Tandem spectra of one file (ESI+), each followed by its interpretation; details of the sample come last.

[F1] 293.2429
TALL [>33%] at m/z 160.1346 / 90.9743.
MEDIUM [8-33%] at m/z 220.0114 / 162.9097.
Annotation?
Best ion formula, uncertain: C14H33N2O4+. tR 1.8 min.

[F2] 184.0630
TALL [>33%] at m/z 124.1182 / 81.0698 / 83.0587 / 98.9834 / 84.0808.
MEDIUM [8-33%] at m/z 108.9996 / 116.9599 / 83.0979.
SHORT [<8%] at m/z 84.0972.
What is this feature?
No confident formula. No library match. tR 1.8 min.

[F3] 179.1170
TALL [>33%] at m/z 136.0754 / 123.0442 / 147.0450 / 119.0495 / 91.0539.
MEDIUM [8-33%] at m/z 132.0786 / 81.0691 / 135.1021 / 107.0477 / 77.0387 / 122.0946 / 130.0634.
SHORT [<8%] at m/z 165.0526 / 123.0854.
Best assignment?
No confident formula. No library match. tR 1.8 min.

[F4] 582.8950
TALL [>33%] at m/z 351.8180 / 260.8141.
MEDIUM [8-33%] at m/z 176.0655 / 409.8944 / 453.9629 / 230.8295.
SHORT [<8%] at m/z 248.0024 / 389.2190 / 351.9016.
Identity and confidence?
Likely inorganic or metal-containing ion. tR 2.1 min.

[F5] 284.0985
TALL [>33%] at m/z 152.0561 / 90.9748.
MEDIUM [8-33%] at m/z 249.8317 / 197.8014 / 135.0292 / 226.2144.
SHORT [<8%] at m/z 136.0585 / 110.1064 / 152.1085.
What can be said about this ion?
Best ion formula, uncertain: C10H14N5O5+. tR 2.2 min.
Structure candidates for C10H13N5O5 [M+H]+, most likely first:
  Crotonoside, Nc1nc(O)nc2c1ncn2C1OC(CO)C(O)C1O 0.18
  other 0.82
Peak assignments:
  152.0561: C5H6N5O+

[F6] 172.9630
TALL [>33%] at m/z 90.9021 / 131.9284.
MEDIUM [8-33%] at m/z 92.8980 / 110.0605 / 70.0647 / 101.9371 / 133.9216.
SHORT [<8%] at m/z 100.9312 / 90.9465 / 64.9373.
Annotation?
Likely inorganic or metal-containing ion. tR 2.3 min.

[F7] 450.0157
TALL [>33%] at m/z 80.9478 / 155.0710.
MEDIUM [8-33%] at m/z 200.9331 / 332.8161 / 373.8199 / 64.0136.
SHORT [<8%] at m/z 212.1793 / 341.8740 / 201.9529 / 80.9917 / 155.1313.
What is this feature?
Likely inorganic or metal-containing ion. tR 2.3 min.

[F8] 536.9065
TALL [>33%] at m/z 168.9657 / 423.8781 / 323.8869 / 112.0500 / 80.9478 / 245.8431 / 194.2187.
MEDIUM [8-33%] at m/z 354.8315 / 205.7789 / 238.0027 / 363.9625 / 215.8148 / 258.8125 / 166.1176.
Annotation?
Likely inorganic or metal-containing ion. tR 2.3 min.

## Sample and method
Source: Homo sapiens
MS platform: 6540 Q-TOF LC/MS
Study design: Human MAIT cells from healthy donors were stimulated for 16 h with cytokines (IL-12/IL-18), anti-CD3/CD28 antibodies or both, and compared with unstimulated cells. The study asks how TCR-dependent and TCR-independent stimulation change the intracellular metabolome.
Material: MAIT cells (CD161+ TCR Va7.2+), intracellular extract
Time: 16 h
Treatment: unstimulated control
Data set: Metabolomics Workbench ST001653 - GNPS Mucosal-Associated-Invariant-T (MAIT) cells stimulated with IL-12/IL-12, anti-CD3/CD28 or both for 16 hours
